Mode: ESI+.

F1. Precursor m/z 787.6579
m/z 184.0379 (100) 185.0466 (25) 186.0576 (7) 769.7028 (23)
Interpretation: Ion formula probably C45H90N2O6P+. What was isolated is the M+2 isotope of that ion. RT 22.2 min.

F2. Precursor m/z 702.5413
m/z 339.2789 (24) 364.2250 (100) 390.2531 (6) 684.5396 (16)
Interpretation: Ion formula probably C39H77NO7P+. A better scan would help confirm this. RT 21.7 min.
Assigned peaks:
- m/z 364.2250 C17H35NO5P+

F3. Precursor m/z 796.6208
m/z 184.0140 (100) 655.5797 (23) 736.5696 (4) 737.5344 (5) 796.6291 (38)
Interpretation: Ion formula probably C46H87NO7P+. A better scan would help confirm this. RT 21.6 min.
Assigned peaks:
- m/z 796.6291 C46H87NO7P+ (precursor)
- m/z 655.5797 C40H80O4P+

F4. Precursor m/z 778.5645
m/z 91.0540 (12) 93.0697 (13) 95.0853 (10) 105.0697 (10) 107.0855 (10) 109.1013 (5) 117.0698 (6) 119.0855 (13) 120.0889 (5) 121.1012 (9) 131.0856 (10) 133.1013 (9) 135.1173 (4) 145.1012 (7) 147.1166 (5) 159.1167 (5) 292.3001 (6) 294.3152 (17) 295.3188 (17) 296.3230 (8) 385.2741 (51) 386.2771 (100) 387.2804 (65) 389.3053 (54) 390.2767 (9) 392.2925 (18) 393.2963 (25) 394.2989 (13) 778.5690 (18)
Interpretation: Small ions: 159.1167 C12H15+, 145.1012 C11H13+, 133.1013 C10H13+, 131.0856 C10H11+, 121.1012 C9H13+, 119.0855 C9H11+, 117.0698 C9H9+, 107.0855 C8H11+, 105.0697 C8H9+, 95.0853 C7H11+, 93.0697 C7H9+, 91.0540 C7H7+. RT 21.5 min.

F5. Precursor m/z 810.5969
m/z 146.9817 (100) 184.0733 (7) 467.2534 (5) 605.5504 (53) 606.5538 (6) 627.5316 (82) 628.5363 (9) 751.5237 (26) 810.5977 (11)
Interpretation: Ion formula C44H86NNaO8P+; adduct and structure open. A better scan would help confirm this. RT 21.9 min.
Assigned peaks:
- m/z 810.5977 C44H86NNaO8P+ (precursor)
- m/z 751.5237 C41H77NaO8P+ loss of C3H9N
- m/z 627.5316 C39H72NaO4+
- m/z 605.5504 C39H73O4+
- m/z 467.2534 C23H41NaO6P+
- m/z 146.9817 C2H5NaO4P+

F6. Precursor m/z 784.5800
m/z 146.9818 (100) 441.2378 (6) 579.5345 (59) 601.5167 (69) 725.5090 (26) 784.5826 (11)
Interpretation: Ion formula probably C42H84NNaO8P+. Likely class: Glycerophospholipids. RT 21.8 min.
Assigned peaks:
- m/z 784.5826 C42H84NNaO8P+ (precursor)
- m/z 725.5090 C39H75NaO8P+ loss of C3H9N
- m/z 579.5345 C37H71O4+
- m/z 441.2378 C21H39NaO6P+
- m/z 146.9818 C2H5NaO4P+

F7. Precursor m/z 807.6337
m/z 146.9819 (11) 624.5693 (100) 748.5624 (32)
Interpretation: A weak lead: SM 40:2;O2, C45H89N2O6P, [M+Na]+. RT 22.2 min.
Assigned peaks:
- m/z 748.5624 C42H80NNaO6P+ loss of C3H9N
- m/z 146.9819 C2H5NaO4P+

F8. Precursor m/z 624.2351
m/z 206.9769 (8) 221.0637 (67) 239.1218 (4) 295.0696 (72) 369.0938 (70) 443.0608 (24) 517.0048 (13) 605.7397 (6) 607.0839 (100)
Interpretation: Reads as siloxane background ion. A better scan would help confirm this. RT 22.2 min.

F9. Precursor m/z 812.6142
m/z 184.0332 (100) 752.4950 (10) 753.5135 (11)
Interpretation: Ion formula probably C46H87NO8P+. A better scan would help confirm this. RT 21.8 min.

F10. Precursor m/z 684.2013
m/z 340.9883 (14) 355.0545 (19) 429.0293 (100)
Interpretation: Reads as siloxane background ion. A better scan would help confirm this. RT 21.7 min.

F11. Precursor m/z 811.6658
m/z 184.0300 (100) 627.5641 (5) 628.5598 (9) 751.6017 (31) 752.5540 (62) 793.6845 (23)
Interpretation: A weak lead: SM 42:3;O2, C47H91N2O6P, [M+H]+. A better scan would help confirm this. RT 22.1 min.
Assigned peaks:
- m/z 751.6017 C45H84O6P+ loss of C2H8N2

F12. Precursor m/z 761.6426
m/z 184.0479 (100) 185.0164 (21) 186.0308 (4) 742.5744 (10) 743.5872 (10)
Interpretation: Ion formula probably C43H88N2O6P+. What was isolated is the M+2 isotope of that ion. RT 22.0 min.

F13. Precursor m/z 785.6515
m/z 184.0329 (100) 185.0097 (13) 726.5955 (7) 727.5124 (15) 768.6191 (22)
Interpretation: Ion formula probably C45H90N2O6P+. Much of the strong signal is not assigned to this ion. RT 21.9 min.

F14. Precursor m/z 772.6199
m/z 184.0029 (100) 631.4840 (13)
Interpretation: Ion formula probably C44H87NO7P+. RT 21.7 min.

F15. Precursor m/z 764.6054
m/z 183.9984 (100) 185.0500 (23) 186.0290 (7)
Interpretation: Ion formula probably C42H85NO8P+. What was isolated is the M+2 isotope of that ion. RT 21.8 min.

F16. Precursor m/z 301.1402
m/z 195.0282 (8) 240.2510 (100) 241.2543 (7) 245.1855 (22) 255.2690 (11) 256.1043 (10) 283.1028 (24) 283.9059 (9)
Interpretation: Ion formula probably C16H22NaO4+. A better scan would help confirm this. RT 21.6 min.

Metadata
Sample origin: Homo sapiens
Instrument: LTQ Velos ETD
Preparation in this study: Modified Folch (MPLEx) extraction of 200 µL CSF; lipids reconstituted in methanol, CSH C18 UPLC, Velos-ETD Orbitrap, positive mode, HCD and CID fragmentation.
Method: lipidomics LC-MS/MS positive mode
Material: cerebrospinal fluid
Clinical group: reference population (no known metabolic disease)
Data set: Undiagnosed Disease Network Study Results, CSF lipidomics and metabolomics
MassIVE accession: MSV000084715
